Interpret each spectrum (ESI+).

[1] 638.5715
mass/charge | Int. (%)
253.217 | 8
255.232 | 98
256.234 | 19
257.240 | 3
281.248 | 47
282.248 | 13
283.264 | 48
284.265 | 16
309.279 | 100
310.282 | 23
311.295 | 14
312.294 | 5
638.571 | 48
C39H76NO5+; most likely C39H76NO5 as [M]+. No structure assigned. RT = 11.1 min.
Peaks: 253.217 C16H29O2+ | 255.232 C16H31O2+ | 281.248 C18H33O2+ | 283.264 C18H35O2+ | 309.279 C20H37O2+ | 311.295 C20H39O2+ | 638.571 precursor
Chance of each structure for C39H76NO5 [M]+: CCCCCCCCC=CCCCCCCCC(=O)OCC[N+](C)(CCO)CCOC(=O)CCCCCCCCCCCCC (in silico) (0.15) | none of these (0.85)

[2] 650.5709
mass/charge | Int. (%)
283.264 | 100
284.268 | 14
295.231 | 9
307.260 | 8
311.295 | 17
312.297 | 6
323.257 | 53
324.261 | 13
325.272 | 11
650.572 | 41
Ion formula probably C40H76NO5+. RT = 10.6 min.
Peaks: 283.264 C18H35O2+ | 307.260 C20H35O2+ | 311.295 C20H39O2+ | 323.257 C20H35O3+ | 325.272 C20H37O3+ | 650.572 precursor

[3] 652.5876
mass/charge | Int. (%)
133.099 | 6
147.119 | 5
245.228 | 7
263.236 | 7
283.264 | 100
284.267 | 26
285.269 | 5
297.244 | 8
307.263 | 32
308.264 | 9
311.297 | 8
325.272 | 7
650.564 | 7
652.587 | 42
C40H78NO5+; most likely C40H74O5 as [M+NH4]+. No structure assigned. RT = 10.4 min.
Peaks: 245.228 C18H29+ | 263.236 C18H31O+ | 283.264 C18H35O2+ | 297.244 C18H33O3+ | 307.263 C20H35O2+ | 311.297 C20H39O2+ | 325.272 C20H37O3+ | 652.587 precursor
Chance of each structure for C40H74O5 [M+NH4]+: CCCCCC=CCC=CCCCCCCCC(=O)OCCOCCOC(=O)CCCCCCCCCCCCCCCCC (in silico) (0.16) | none of these (0.84)

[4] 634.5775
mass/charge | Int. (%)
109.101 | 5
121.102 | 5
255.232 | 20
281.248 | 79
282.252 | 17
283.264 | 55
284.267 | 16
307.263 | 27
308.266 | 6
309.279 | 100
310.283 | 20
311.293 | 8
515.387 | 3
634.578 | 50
Ion formula probably C40H76NO4+. RT = 11.3 min.
Peaks: 109.101 C8H13+ | 121.102 C9H13+ | 255.232 C16H31O2+ | 281.248 C18H33O2+ | 283.264 C18H35O2+ | 307.263 C20H35O2+ | 309.279 C20H37O2+ | 311.293 C20H39O2+ | 634.578 precursor

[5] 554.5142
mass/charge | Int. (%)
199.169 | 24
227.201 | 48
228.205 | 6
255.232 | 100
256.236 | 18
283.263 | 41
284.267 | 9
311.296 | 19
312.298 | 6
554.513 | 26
[M+NH4]+ of C34H64O4; a weak lead is FAHFA 34:1, CCCCCCC=CCCCCCCCC(=O)OC(CCCCCCCCC)CCCCCCCC(=O)O or something close to it. RT = 10.6 min.
Peaks: 199.169 C12H23O2+ | 227.201 C14H27O2+ | 255.232 C16H31O2+ | 283.263 C18H35O2+ | 311.296 C20H39O2+ | 554.513 precursor

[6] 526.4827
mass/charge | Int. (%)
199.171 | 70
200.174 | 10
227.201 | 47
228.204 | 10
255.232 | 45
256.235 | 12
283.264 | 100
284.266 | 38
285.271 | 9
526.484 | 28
Ion formula probably C32H64NO4+. RT = 10.1 min.
Peaks: 199.171 C12H23O2+ | 227.201 C14H27O2+ | 255.232 C16H31O2+ | 283.264 C18H35O2+ | 526.484 precursor

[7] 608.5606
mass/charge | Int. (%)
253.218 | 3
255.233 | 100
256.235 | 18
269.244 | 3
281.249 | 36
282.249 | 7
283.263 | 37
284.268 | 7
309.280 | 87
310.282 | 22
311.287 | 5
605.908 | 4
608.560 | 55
Ion formula probably C38H74NO4+. RT = 11.1 min.
Peaks: 255.233 C16H31O2+ | 281.249 C18H33O2+ | 283.263 C18H35O2+ | 309.280 C20H37O2+ | 608.560 precursor
Chance of each structure for C38H74NO4 [M]+: CCCCCCCCC=CCCCCCCCC(=O)OCC[N+](C)(C)CCOC(=O)CCCCCCCCCCCCC (in silico) (0.20) | none of these (0.80)

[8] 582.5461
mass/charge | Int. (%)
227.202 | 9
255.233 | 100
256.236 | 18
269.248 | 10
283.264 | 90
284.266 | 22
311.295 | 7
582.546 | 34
Ion formula probably C36H72NO4+. Likely class: Fatty Acyls. RT = 11.1 min.
Peaks: 227.202 C14H27O2+ | 255.233 C16H31O2+ | 269.248 C17H33O2+ | 283.264 C18H35O2+ | 311.295 C20H39O2+ | 582.546 precursor

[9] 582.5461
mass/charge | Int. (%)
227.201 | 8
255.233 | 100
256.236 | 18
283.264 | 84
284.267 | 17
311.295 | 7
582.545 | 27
Ion formula probably C36H72NO4+. Likely class: Fatty Acyls. RT = 11.1 min.
Peaks: 227.201 C14H27O2+ | 255.233 C16H31O2+ | 283.264 C18H35O2+ | 311.295 C20H39O2+ | 582.545 precursor

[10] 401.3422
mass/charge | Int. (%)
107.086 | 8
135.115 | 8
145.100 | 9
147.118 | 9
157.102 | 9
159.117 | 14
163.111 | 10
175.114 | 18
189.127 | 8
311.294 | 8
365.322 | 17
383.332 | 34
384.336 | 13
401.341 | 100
[M+H]+ of C27H44O2; probably 7-Oxocholesterol, CC(C)CCCC(C)C1CCC2C3C(=O)C=C4CC(O)CCC4(C)C3CCC12C or a near isomer. Likely class: Steroids and steroid derivatives. RT = 10.6 min.
Peaks: 107.086 C8H11+ | 145.100 C11H13+ | 147.118 C11H15+ | 157.102 C12H13+ | 159.117 C12H15+ | 163.111 C11H15O+ | 189.127 C13H17O+ | 311.294 C20H39O2+ loss of C7H6 | 365.322 C27H41+ loss of 2 H2O | 383.332 C27H43O+ loss of H2O | 401.341 precursor
Chance of each structure for C27H44O2 [M+H]+: 7-Oxocholesterol, CC(C)CCCC(C)C1CCC2C3C(=O)C=C4CC(O)CCC4(C)C3CCC12C (0.45) | Cholesta-5,7-diene-1,3-diol, CC(C)CCCC(C)C1CCC2C3=CC=C4CC(O)CC(O)C4(C)C3CCC21C (0.10) | CC(C)CCCC(C)C1CCC2C3C(=O)C4OC45CCCCC5(C)C3CCC12C (0.08) | alfacalcidol, C=C1C(=CC=C2CCCC3(C)C2CCC3C(C)CCCC(C)C)CC(O)CC1O (0.06) | CC(C)CCCC(C)C1CCC2C3CCC45OC4C(=O)CCC5(C)C3CCC12C (0.06) | none of these (0.25)

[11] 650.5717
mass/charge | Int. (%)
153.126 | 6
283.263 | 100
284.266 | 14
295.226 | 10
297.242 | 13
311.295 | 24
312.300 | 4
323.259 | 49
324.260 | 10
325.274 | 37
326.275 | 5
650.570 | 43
Ion formula probably C40H76NO5+. RT = 10.6 min.
Peaks: 153.126 C10H17O+ | 283.263 C18H35O2+ | 295.226 C18H31O3+ | 297.242 C18H33O3+ | 311.295 C20H39O2+ | 323.259 C20H35O3+ | 325.274 C20H37O3+ | 650.570 precursor

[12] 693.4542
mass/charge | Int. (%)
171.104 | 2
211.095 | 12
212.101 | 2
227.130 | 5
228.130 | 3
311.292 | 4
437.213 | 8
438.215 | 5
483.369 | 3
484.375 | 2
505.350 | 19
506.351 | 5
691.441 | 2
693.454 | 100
Ion formula probably C37H66NaO10+. RT = 10.8 min.
Peaks: 227.130 C12H19O4+ | 311.292 C20H39O2+ | 437.213 C21H34NaO8+ | 693.454 precursor

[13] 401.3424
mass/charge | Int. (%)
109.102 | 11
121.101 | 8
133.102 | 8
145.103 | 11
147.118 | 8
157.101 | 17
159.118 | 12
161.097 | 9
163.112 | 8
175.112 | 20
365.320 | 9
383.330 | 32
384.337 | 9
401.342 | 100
C27H45O2+; most likely C27H44O2 as [M+H]+. No structure assigned. Likely class: Steroids and steroid derivatives. A better scan would help confirm this. RT = 10.7 min.
Peaks: 109.102 C8H13+ | 121.101 C9H13+ | 133.102 C10H13+ | 145.103 C11H13+ | 147.118 C11H15+ | 157.101 C12H13+ | 159.118 C12H15+ | 161.097 C11H13O+ | 163.112 C11H15O+ | 175.112 C12H15O+ | 365.320 C27H41+ loss of 2 H2O | 383.330 C27H43O+ loss of H2O | 401.342 precursor
Chance of each structure for C27H44O2 [M+H]+: 7-Oxocholesterol, CC(C)CCCC(C)C1CCC2C3C(=O)C=C4CC(O)CCC4(C)C3CCC12C (0.38) | Cholesta-5,7-diene-1,3-diol, CC(C)CCCC(C)C1CCC2C3=CC=C4CC(O)CC(O)C4(C)C3CCC21C (0.10) | CC(C)CCCC(C)C1CCC2C3C(C=O)=C4CC(O)CCC4(C)C3CCC12C (0.05) | alfacalcidol, C=C1C(=CC=C2CCCC3(C)C2CCC3C(C)CCCC(C)C)CC(O)CC1O (0.04) | none of these (0.43)

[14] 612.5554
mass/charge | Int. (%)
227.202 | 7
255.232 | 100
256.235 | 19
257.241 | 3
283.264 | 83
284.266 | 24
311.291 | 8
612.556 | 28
No formula scored well. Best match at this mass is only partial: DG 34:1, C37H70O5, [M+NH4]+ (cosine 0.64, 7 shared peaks). RT = 11.1 min

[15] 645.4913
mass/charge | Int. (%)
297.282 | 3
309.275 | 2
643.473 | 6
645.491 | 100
Ion formula probably C34H70NaO9+. Another ion of the same compound would help confirm this. RT = 11.2 min

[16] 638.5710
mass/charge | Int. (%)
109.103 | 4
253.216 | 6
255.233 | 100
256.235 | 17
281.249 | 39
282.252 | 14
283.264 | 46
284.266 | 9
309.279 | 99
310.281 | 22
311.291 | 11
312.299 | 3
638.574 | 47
C39H76NO5+; most likely C39H76NO5 as [M]+. No structure assigned. RT = 11.1 min.
Peaks: 253.216 C16H29O2+ | 255.233 C16H31O2+ | 281.249 C18H33O2+ | 283.264 C18H35O2+ | 309.279 C20H37O2+ | 311.291 C20H39O2+ | 638.574 precursor
Chance of each structure for C39H76NO5 [M]+: CCCCCCCCC=CCCCCCCCC(=O)OCC[N+](C)(CCO)CCOC(=O)CCCCCCCCCCCCC (in silico) (0.15) | none of these (0.85)

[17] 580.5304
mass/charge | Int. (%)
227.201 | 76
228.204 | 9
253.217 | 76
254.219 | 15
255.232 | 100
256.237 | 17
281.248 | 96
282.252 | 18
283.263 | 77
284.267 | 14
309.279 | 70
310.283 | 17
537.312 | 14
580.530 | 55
Formula candidates: C36H70NO4+, score 0.74. Under C36H70NO4+: fragments: 309.279 C20H37O2+, 283.263 C18H35O2+, 281.248 C18H33O2+, 255.232 C16H31O2+, 253.217 C16H29O2+, 227.201 C14H27O2+. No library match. RT = 10.7 min

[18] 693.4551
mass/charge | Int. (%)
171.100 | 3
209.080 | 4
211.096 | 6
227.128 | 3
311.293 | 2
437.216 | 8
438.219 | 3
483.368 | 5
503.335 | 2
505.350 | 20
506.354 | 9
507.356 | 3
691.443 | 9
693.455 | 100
Ion formula probably C37H66NaO10+. RT = 10.8 min.
Peaks: 311.293 C20H39O2+ | 437.216 C21H34NaO8+ | 503.335 C28H48NaO6+ | 693.455 precursor

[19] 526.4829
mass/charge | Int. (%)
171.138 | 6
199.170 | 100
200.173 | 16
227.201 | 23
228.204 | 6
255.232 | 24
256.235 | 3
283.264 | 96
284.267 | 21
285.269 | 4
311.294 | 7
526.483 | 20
Ion formula probably C32H64NO4+. RT = 10.1 min.
Peaks: 171.138 C10H19O2+ | 199.170 C12H23O2+ | 227.201 C14H27O2+ | 255.232 C16H31O2+ | 283.264 C18H35O2+ | 311.294 C20H39O2+ | 526.483 precursor

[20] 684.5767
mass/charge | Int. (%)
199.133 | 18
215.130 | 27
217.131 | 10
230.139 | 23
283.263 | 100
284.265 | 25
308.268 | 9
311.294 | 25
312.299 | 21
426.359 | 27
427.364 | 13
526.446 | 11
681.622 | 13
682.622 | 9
Formula candidates: C40H78NO7+, score 0.53. The first would be C40H77NO7 as [M+H]+. Under C40H78NO7+: fragment formulas: 526.446 C31H60NO5+, 426.359 C25H48NO4+, 311.294 C20H39O2+, 283.263 C18H35O2+, 230.139 C11H20NO4+, 215.130 C11H19O4+, 199.133 C11H19O3+. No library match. RT = 11.0 min

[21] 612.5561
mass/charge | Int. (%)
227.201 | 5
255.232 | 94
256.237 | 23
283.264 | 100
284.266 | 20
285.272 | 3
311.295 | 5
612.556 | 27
No formula scored well. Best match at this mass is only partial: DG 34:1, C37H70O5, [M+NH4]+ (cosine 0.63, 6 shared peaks). RT = 11.0 min

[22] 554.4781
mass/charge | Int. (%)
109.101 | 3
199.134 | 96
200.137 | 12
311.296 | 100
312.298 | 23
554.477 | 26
Formula candidates: C33H64NO5+, score 0.63. Under C33H64NO5+: peaks explained: 311.296 C20H39O2+, 199.134 C11H19O3+. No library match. RT = 9.4 min

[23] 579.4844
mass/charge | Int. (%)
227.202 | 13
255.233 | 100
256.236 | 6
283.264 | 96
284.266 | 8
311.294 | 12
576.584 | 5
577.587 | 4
Ion formula probably C32H67O8+. Another ion of the same compound would help confirm this. RT = 11.3 min.
Peaks: 227.202 C14H27O2+ | 255.233 C16H31O2+ | 283.264 C18H35O2+ | 311.294 C20H39O2+

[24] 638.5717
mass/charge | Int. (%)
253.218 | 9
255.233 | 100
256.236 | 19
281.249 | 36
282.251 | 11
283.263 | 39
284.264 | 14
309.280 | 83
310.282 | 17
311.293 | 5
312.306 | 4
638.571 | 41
C39H76NO5+; most likely C39H76NO5 as [M]+. No structure assigned. RT = 11.1 min.
Peaks: 253.218 C16H29O2+ | 255.233 C16H31O2+ | 281.249 C18H33O2+ | 283.263 C18H35O2+ | 309.280 C20H37O2+ | 311.293 C20H39O2+ | 638.571 precursor
Chance of each structure for C39H76NO5 [M]+: CCCCCCCCC=CCCCCCCCC(=O)OCC[N+](C)(CCO)CCOC(=O)CCCCCCCCCCCCC (in silico) (0.15) | none of these (0.85)

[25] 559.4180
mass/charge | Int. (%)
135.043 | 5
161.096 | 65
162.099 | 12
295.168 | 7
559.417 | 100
C29H60NaO8+; most likely C29H60O8 as [M+Na]+. No structure assigned. A better scan would help confirm this. RT = 9.7 min.
Peaks: 161.096 C11H13O+ | 559.417 precursor
Chance of each structure for C29H60O8 [M+Na]+: CCCCCCCCCCCCCOCCOCCOCCOCCOCCOCCOCCOCC (0.25) | CCCCCCCCCCCCCCCOCCOCCOCCOCCOCCOCCOCCO (0.13) | CCCCCCCCCCCCOCC(C)OCC(C)OCC(C)OCCOCCOCCOCCO (0.05) | CC(C)CCCC(C)CCCC(C)CCOCCOCCOCCOCCOCCOCCOCCO (0.03) | none of these (0.54)

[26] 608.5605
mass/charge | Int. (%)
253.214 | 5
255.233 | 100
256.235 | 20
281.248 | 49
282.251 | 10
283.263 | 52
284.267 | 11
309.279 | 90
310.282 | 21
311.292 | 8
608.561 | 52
Ion formula probably C38H74NO4+. RT = 11.2 min.
Peaks: 253.214 C16H29O2+ | 255.233 C16H31O2+ | 281.248 C18H33O2+ | 283.263 C18H35O2+ | 309.279 C20H37O2+ | 311.292 C20H39O2+ | 608.561 precursor
Chance of each structure for C38H74NO4 [M]+: CCCCCCCCC=CCCCCCCCC(=O)OCC[N+](C)(C)CCOC(=O)CCCCCCCCCCCCC (in silico) (0.20) | none of these (0.80)

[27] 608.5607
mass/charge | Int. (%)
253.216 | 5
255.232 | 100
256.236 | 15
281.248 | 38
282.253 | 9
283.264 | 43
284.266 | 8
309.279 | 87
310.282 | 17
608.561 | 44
Ion formula probably C38H74NO4+. RT = 11.1 min.
Peaks: 253.216 C16H29O2+ | 255.232 C16H31O2+ | 281.248 C18H33O2+ | 283.264 C18H35O2+ | 309.279 C20H37O2+ | 608.561 precursor
Chance of each structure for C38H74NO4 [M]+: CCCCCCCCC=CCCCCCCCC(=O)OCC[N+](C)(C)CCOC(=O)CCCCCCCCCCCCC (in silico) (0.20) | none of these (0.80)

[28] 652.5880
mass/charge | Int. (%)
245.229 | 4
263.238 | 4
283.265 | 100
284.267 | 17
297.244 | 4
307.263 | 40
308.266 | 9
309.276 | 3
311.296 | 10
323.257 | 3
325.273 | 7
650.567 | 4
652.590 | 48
C40H78NO5+; most likely C40H74O5 as [M+NH4]+. No structure assigned. RT = 10.5 min.
Peaks: 263.238 C18H31O+ | 283.265 C18H35O2+ | 307.263 C20H35O2+ | 311.296 C20H39O2+ | 325.273 C20H37O3+ | 652.590 precursor
Chance of each structure for C40H74O5 [M+NH4]+: CCCCCC=CCC=CCCCCCCCC(=O)OCCOCCOC(=O)CCCCCCCCCCCCCCCCC (in silico) (0.16) | none of these (0.84)

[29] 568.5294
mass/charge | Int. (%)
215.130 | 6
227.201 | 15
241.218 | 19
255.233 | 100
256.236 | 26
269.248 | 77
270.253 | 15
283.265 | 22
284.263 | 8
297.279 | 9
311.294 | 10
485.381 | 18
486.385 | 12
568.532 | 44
Ion formula probably C35H70NO4+. RT = 10.9 min.
Peaks: 215.130 C11H19O4+ | 227.201 C14H27O2+ | 241.218 C15H29O2+ | 255.233 C16H31O2+ | 269.248 C17H33O2+ | 283.265 C18H35O2+ | 297.279 C19H37O2+ | 311.294 C20H39O2+ | 568.532 precursor

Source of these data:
Source given for the study: Homo sapiens
Acquired on: maXis
Preparation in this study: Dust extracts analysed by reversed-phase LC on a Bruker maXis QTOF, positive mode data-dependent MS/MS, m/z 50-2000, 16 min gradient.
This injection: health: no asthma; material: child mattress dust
Study: Mattress Dust
Repository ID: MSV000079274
